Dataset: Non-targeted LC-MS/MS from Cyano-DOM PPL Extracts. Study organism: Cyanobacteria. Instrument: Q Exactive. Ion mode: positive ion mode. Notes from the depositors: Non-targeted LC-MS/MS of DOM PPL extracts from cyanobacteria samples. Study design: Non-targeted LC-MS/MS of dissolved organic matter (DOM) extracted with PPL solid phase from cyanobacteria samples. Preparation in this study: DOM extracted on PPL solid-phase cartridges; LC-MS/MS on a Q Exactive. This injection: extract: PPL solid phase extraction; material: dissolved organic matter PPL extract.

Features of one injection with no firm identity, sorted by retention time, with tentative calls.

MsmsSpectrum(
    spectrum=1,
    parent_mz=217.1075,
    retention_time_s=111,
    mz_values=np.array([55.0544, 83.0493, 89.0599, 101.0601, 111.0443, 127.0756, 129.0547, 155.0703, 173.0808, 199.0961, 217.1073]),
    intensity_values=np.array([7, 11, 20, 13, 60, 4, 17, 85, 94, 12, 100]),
    ann=["C4H7+ loss of C6H10O5", "C5H7O+ loss of C5H10O4", "C4H9O2+ loss of C6H8O3", "C5H9O2+ loss of C5H8O3", "C6H7O2+ loss of C4H10O3", "C7H11O2+ loss of C3H6O3", "C6H9O3+ loss of C4H8O2", "C8H11O3+ loss of C2H6O2", "C8H13O4+ loss of C2H4O", "C10H15O4+ loss of H2O", "C10H17O5+ (precursor)"]
)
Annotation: [M+H]+ of C10H16O5; a weak lead is Lactone G (AA-DEG), O=C1CCCCC(=O)OCCOCCO1 or something close to it. Confidence 0.62.
Possible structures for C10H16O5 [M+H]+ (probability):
  Lactone G (AA-DEG), O=C1CCCCC(=O)OCCOCCO1, p=0.16
  other, p=0.84

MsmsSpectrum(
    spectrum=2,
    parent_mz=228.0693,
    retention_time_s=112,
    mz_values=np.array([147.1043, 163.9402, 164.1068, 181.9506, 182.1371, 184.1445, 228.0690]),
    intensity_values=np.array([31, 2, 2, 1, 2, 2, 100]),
    ann=["C10H13N+•", "", "C10H14NO+ loss of O2S", "", "", "", "C10H14NO3S+ (precursor)"]
)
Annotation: Best ion formula, uncertain: C10H14NO3S+. Confidence 0.51.

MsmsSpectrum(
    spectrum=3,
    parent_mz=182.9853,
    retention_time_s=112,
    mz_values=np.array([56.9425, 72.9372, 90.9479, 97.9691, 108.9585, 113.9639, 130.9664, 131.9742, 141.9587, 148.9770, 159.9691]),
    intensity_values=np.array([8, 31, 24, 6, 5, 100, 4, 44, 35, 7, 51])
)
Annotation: Likely inorganic or metal-containing ion. Confidence 0.80.

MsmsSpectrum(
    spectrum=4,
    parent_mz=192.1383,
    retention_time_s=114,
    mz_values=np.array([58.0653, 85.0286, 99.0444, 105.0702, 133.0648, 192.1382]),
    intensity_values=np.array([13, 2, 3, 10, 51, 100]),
    ann=["C3H8N+ loss of C9H10O", "", "", "C8H9+ loss of C4H9NO", "C9H9O+ loss of C3H9N", "C12H18NO+ (precursor)"]
)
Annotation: Likely formula C12H17NO ([M+H]+, ion C12H18NO+). Confidence 0.79.
Possible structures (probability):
  (4-acetylphenyl)methyl-trimethylazanium, CC(=O)c1ccc(C[N+](C)(C)C)cc1 as [M]+, p=0.18
  6-MAPDB, CNC(C)Cc1ccc2c(c1)OCC2 as [M+H]+, p=0.03
  other, p=0.79

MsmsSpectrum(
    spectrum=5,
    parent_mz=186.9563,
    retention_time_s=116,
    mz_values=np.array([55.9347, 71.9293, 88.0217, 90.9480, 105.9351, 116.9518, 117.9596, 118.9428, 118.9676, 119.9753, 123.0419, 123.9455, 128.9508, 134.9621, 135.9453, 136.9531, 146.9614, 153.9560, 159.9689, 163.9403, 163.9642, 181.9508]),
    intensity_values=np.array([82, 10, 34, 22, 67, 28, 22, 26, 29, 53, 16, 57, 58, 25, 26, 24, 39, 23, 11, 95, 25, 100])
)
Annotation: Likely inorganic or metal-containing ion. Confidence 0.80.

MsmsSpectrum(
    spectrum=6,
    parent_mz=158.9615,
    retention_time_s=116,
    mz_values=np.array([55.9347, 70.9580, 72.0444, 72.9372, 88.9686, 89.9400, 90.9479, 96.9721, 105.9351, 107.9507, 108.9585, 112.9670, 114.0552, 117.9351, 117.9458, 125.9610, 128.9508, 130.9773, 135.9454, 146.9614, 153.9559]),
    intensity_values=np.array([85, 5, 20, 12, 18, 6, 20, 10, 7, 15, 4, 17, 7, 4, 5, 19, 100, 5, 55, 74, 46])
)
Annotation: Likely inorganic or metal-containing ion. Confidence 0.80.

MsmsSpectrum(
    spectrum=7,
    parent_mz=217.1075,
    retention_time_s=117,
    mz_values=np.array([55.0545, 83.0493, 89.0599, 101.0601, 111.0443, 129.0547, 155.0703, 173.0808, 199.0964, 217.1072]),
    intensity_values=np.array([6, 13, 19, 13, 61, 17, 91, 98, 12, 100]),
    ann=["C4H7+ loss of C6H10O5", "C5H7O+ loss of C5H10O4", "C4H9O2+ loss of C6H8O3", "C5H9O2+ loss of C5H8O3", "C6H7O2+ loss of C4H10O3", "C6H9O3+ loss of C4H8O2", "C8H11O3+ loss of C2H6O2", "C8H13O4+ loss of C2H4O", "C10H15O4+ loss of H2O", "C10H17O5+ (precursor)"]
)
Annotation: [M+H]+ of C10H16O5; a weak lead is Lactone G (AA-DEG), O=C1CCCCC(=O)OCCOCCO1 or something close to it. Confidence 0.62.
Possible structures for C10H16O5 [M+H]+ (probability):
  Lactone G (AA-DEG), O=C1CCCCC(=O)OCCOCCO1, p=0.31
  other, p=0.69

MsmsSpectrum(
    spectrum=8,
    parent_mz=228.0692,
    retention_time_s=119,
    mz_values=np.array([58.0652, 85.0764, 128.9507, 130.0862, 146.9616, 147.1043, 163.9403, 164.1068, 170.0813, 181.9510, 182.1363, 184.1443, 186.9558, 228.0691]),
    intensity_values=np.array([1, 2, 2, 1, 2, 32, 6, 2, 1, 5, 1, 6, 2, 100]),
    ann=["C3H8N+ loss of C7H6O3S", "", "", "C6H12NO2+ loss of C4H2OS", "", "C10H13N+•", "", "C10H14NO+ loss of O2S", "C8H12NO3+ loss of C2H2S", "", "", "", "", "C10H14NO3S+ (precursor)"]
)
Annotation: Best ion formula, uncertain: C10H14NO3S+. Confidence 0.51.

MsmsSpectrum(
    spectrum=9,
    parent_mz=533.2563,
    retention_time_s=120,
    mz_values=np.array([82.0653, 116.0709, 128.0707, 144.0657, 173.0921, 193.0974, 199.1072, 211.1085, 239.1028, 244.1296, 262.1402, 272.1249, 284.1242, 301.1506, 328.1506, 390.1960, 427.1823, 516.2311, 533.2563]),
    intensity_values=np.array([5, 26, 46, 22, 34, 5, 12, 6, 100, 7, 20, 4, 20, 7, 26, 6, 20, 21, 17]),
    ann=["C5H8N+", "C5H10NO2+", "C6H10NO2+", "C6H10NO3+", "C7H13N2O3+", "C10H13N2O2+", "C9H15N2O3+", "C10H15N2O3+", "C11H15N2O4+", "C10H18N3O4+", "C10H20N3O5+", "C11H18N3O5+", "C12H18N3O5+", "", "C14H22N3O6+", "", "C18H27N4O8+ loss of C3H10N2O2", "C21H34N5O10+ loss of NH3", "C21H37N6O10+ (precursor)"]
)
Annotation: Likely formula C21H36N6O10 ([M+H]+, ion C21H37N6O10+). Confidence 0.75.

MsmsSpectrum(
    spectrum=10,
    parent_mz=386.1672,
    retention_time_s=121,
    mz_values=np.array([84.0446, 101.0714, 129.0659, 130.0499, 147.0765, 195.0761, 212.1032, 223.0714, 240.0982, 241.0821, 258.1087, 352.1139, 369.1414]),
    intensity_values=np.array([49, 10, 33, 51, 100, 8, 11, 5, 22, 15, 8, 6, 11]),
    ann=["C4H6NO+", "C4H9N2O+", "C5H9N2O2+", "C5H8NO3+", "C5H11N2O3+", "C9H11N2O3+ loss of C6H13N3O4", "C9H14N3O3+ loss of C6H10N2O4", "C10H11N2O4+ loss of C5H13N3O3", "C10H14N3O4+ loss of C5H10N2O3", "C10H13N2O5+ loss of C5H11N3O2", "C10H16N3O5+ loss of C5H8N2O2", "", "C15H21N4O7+ loss of NH3"]
)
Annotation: [M+H]+ of C15H23N5O7; a weak lead is NC(=O)CCC(NC(=O)C(CCC(N)=O)NC(=O)C1CCC(=O)N1)C(=O)O or something close to it. Confidence 0.51.
Possible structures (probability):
  NC(=O)CCC(NC(=O)C(CCC(N)=O)NC(=O)C1CCC(=O)N1)C(=O)O as [M+H]+, p=0.24
  Glu-Gln-Gln, NC(=O)CCC(NC(=O)C(CCC(N)=O)NC(=O)C(N)CCC(=O)O)C(=O)O as [M+H-H2O]+, p=0.03
  other, p=0.73

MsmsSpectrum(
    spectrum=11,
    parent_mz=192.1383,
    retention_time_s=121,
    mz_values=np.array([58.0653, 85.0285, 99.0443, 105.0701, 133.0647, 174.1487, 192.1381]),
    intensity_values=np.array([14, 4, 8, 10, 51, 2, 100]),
    ann=["C3H8N+ loss of C9H10O", "", "", "C8H9+ loss of C4H9NO", "C9H9O+ loss of C3H9N", "", "C12H18NO+ (precursor)"]
)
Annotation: Likely formula C12H17NO ([M+H]+, ion C12H18NO+). Confidence 0.79.
Possible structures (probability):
  (4-acetylphenyl)methyl-trimethylazanium, CC(=O)c1ccc(C[N+](C)(C)C)cc1 as [M]+, p=0.18
  6-MAPDB, CNC(C)Cc1ccc2c(c1)OCC2 as [M+H]+, p=0.03
  other, p=0.79

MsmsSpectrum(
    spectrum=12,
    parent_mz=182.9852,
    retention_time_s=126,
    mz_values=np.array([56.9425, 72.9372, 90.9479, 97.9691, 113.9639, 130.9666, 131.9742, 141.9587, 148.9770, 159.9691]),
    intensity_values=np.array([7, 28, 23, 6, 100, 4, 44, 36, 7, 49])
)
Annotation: Likely inorganic or metal-containing ion. Confidence 0.80.

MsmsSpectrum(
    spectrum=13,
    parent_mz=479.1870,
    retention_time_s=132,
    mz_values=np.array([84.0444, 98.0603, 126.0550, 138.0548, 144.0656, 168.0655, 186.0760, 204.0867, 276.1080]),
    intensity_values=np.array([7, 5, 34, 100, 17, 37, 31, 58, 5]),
    ann=["C4H6NO+", "C5H8NO+", "C6H8NO2+", "C7H8NO2+", "C6H10NO3+", "C8H10NO3+", "C8H12NO4+", "C8H14NO5+", "C11H18NO7+"]
)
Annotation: Likely (NAG)(NAM)-None, CC(=O)NC1C(OC2C(CO)OC(O)C(NC(C)=O)C2OC(C)C(=O)O)OC(CO)C(O)C1O or a close isomer (C19H32N2O13, [M+H-H2O]+). Confidence 0.82.
Possible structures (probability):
  (NAG)(NAM)-None, CC(=O)NC1C(OC2C(CO)OC(O)C(NC(C)=O)C2OC(C)C(=O)O)OC(CO)C(O)C1O as [M+H-H2O]+, p=0.48
  (NAG)(anNAM)-None, CC(=O)NC1C(OC2C3COC(O3)C(NC(C)=O)C2OC(C)C(=O)O)OC(CO)C(O)C1O as [M+H]+, p=0.07
  beta-MurNAc-(1->4)-GlcpNAc, CC(=O)NC1C(O)OC(CO)C(OC2OC(CO)C(O)C(OC(C)C(=O)O)C2NC(C)=O)C1O as [M+H-H2O]+, p=0.07
  CC(=O)NC1C(OC(=O)C(C)OC2C(O)C(CO)OC(O)C2NC(C)=O)OC(CO)C(O)C1O as [M+H-H2O]+, p=0.03
  other, p=0.35

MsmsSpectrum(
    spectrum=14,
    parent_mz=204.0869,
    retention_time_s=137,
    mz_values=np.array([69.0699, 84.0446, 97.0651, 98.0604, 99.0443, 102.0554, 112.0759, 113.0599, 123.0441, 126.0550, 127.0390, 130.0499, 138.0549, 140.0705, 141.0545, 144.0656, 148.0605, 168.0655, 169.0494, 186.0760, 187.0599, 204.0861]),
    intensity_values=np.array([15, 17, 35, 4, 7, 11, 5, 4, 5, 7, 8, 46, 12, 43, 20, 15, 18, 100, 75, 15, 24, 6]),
    ann=["C5H9+ loss of C3H5NO5", "C4H6NO+ loss of C4H8O4", "C6H9O+ loss of C2H5NO4", "C5H8NO+ loss of C3H6O4", "C5H7O2+ loss of C3H7NO3", "C4H8NO2+ loss of C4H6O3", "C6H10NO+ loss of C2H4O4", "C6H9O2+ loss of C2H5NO3", "C7H7O2+ loss of CH7NO3", "C6H8NO2+ loss of C2H6O3", "C6H7O3+ loss of C2H7NO2", "C5H8NO3+ loss of C3H6O2", "C7H8NO2+ loss of CH6O3", "C7H10NO2+ loss of CH2O2 + H2O", "C7H9O3+ loss of CH5NO2", "C6H10NO3+ loss of C2H4O2", "C5H10NO4+ loss of C3H4O", "C8H10NO3+ loss of 2 H2O", "C8H9O4+ loss of H2O + NH3", "C8H12NO4+ loss of H2O", "C8H11O5+ loss of NH3", "C8H14NO5+ (precursor)"]
)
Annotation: Likely formula C8H13NO5 ([M+H]+, ion C8H14NO5+). Confidence 0.86.

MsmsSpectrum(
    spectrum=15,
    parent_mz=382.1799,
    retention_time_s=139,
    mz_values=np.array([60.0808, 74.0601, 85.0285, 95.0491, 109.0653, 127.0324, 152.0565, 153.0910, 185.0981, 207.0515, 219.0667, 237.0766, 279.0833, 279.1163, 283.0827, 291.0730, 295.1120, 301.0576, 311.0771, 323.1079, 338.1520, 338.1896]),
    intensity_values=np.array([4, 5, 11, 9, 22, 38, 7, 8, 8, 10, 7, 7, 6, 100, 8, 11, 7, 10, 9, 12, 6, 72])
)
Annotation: Neutral losses: CO2 to 338.1896. Small ions: 109.0653 C7H9O+, 95.0491 C6H7O+, 85.0285 C4H5O2+. Formula candidates: C18H28N3O4S+ (score 0.15, explains 68%).
